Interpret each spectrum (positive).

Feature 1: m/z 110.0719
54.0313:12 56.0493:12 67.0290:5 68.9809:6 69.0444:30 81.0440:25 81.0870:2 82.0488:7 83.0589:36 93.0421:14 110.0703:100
Ion formula C5H8N3+; adduct and structure open. May be an in-source fragment. Eluted at 7.2 min.

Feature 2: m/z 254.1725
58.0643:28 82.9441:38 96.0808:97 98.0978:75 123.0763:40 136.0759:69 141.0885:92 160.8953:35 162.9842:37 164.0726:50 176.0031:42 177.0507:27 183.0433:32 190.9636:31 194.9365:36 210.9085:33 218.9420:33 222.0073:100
No formula scored well. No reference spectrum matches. Eluted at 6.3 min.

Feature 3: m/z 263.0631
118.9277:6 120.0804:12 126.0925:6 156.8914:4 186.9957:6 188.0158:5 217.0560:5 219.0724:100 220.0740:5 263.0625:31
Neutral losses: CO2 to 219.0724. Tentative formulas, best first: C13H9F2N2O2+ 0.14. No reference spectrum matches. Eluted at 7.2 min.

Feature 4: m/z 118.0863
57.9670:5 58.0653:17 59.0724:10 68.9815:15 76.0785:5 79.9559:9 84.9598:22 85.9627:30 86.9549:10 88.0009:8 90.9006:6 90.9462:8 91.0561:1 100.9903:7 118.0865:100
Tentative composition C5H12NO2+. Eluted at 6.6 min.

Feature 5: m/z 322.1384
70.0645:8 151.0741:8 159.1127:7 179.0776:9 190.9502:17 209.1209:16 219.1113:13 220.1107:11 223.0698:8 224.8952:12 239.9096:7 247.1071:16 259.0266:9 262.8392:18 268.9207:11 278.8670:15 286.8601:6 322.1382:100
Neutral losses: C2H5NO2 to 247.1071. No formula scored well. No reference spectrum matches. Eluted at 7.0 min.

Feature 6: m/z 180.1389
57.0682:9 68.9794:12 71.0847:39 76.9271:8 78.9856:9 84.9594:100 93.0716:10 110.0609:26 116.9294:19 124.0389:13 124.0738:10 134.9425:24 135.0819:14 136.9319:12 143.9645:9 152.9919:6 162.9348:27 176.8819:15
Tentative composition C11H18NO+. Much of the strong signal is not assigned to this ion. Eluted at 6.4 min.

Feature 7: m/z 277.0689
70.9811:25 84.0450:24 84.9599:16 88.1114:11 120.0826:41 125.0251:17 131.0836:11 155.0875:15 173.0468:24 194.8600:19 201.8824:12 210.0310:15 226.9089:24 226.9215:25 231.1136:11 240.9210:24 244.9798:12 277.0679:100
No formula scored well. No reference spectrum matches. Eluted at 7.1 min.

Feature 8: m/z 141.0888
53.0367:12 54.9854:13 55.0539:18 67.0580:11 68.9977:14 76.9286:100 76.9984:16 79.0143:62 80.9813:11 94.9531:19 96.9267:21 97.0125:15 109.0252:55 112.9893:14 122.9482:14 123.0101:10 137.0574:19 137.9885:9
No formula scored well. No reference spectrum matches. Eluted at 7.1 min.

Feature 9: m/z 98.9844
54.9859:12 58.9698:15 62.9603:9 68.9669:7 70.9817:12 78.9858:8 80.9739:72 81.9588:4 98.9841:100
Reads as inorganic or metal-containing ion. Eluted at 6.5 min.

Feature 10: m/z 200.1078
79.0555:5 105.0703:100[C8H9+ (C5H5NO lost)] 136.9312:20 200.1074:47[C13H14NO+ (precursor)]
Tentative composition C13H14NO+. The call may need more than this one scan. Eluted at 6.4 min.

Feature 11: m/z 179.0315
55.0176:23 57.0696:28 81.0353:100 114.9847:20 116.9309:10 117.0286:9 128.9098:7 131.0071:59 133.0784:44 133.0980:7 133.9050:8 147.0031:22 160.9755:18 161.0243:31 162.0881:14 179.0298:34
No formula scored well. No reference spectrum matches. Eluted at 6.8 min.

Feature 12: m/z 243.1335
56.0497:24[C3H6N+] 84.0441:100[C4H6NO+] 84.9592:57 86.0965:96[C5H12N+] 105.0324:15 129.0050:23[C4H3NO4+•] 129.0632:57 131.0586:18 132.0991:53 141.0637:17 160.9131:16 167.0688:16 169.1356:15 174.9697:16 178.9016:17 180.9143:14 197.1281:48[C10H17N2O2+ (CH2O2 lost)] 224.9384:12
Tentative composition C11H19N2O4+. A better scan would help confirm this. Eluted at 7.3 min.
Chance of each structure for C11H18N2O4 [M+H]+: 3-(5-butan-2-yl-3,6-dioxopiperazin-2-yl)propanoic acid, CCC(C)C1NC(=O)C(CCC(=O)O)NC1=O: 5%; PyroglutamylIsoleucine, CCC(C)C(NC(=O)C1CCC(=O)N1)C(=O)O: 4%; Pyroglutamylleucine, CC(C)CC(NC(=O)C1CCC(=O)N1)C(=O)O: 4%; something else: 87%

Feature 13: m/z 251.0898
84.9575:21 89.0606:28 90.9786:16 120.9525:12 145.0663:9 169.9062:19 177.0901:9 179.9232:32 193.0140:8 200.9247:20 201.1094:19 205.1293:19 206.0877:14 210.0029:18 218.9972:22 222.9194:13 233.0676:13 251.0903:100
Neutral losses: C2H2O3 to 177.0901. No formula scored well. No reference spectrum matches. Eluted at 7.4 min.

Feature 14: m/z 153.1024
66.0318:11 67.0529:11 73.0446:8 84.9605:13 88.9528:15 93.0130:9 102.9397:8 102.9986:7 105.0113:20 107.0599:47[C6H7N2+ (C2H6O lost)] 109.0768:34[C6H9N2+ (C2H4O lost)] 120.9657:9 121.0051:11 122.9689:16 133.0229:12 135.0217:11 135.0916:100[C8H11N2+ (H2O lost)] 153.1031:9[C8H13N2O+ (precursor)]
Likely formula C8H12N2O ([M+H]+, ion C8H13N2O+). Eluted at 6.6 min.

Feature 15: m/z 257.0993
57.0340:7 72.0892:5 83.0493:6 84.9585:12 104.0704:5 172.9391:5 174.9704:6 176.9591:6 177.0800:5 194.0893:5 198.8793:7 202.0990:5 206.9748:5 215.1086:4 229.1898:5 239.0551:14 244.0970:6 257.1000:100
No formula scored well. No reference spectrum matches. Eluted at 7.3 min.

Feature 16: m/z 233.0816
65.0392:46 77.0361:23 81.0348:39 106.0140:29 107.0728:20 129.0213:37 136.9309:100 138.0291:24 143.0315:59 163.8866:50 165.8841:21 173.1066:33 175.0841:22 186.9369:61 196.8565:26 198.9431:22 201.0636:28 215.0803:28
No formula scored well. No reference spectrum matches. Eluted at 6.9 min.

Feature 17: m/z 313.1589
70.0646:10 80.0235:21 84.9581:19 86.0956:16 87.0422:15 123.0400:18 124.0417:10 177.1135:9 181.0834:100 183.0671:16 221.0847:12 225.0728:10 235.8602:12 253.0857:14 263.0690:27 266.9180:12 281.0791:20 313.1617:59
No formula scored well. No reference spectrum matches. Eluted at 6.7 min.

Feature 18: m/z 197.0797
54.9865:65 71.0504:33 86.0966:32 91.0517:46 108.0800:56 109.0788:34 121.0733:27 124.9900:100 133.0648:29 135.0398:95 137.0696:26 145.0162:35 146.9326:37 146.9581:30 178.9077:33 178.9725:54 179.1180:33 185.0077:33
No formula scored well. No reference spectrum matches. Eluted at 6.8 min.

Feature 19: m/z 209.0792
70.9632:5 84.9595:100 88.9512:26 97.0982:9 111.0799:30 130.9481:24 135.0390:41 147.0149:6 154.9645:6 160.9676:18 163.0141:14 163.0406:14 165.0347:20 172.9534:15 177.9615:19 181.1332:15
Tentative composition C9H14NaO4+. Another ion of the same compound would help confirm this. Much of the strong signal is not assigned to this ion. Eluted at 7.4 min.

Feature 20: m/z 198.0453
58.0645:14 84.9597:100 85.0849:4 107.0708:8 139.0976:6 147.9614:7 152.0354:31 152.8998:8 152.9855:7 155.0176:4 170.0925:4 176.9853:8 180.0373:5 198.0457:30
No formula scored well. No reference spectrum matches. Eluted at 6.3 min.

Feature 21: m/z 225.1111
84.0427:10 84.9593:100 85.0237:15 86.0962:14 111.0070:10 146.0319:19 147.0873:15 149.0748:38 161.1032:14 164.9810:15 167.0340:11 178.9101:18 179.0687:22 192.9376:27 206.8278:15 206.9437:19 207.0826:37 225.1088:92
Neutral losses: C2H6O to 179.0687. No formula scored well. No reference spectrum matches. Eluted at 6.6 min.

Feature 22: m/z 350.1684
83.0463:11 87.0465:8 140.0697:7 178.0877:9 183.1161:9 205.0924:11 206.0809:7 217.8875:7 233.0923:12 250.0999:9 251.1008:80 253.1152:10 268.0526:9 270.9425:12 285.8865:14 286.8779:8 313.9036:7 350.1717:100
No formula scored well. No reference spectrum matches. Eluted at 7.6 min.

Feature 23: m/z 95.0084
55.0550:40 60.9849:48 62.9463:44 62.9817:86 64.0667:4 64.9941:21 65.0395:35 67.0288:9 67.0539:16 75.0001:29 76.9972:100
Neutral losses: H2O to 76.9972, CH4O to 62.9817. No formula scored well. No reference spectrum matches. Eluted at 6.7 min.

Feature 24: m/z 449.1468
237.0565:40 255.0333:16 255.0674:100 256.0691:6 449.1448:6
Tentative formulas, best first: C23H21N4O6+ 0.09. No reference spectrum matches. Eluted at 7.2 min.

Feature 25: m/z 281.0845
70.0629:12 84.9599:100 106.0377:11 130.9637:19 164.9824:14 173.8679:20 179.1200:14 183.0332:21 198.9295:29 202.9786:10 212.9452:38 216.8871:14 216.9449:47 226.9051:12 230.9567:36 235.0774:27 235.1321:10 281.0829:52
Neutral losses: CH2O2 to 235.0774. No formula scored well. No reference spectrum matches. Eluted at 6.5 min.

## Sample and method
Species: Mus musculus
Mass spectrometer: 6545 Q-TOF LC/MS
Run details: treatment: LPS ARDS plus IL10 engineered EVs; material: bronchoalveolar lavage fluid; latitude and longitude as deposited: 40.00 N, 83.02 W; extract: chloroform-methanol-water (1:3:1); health: ARDS model
Project: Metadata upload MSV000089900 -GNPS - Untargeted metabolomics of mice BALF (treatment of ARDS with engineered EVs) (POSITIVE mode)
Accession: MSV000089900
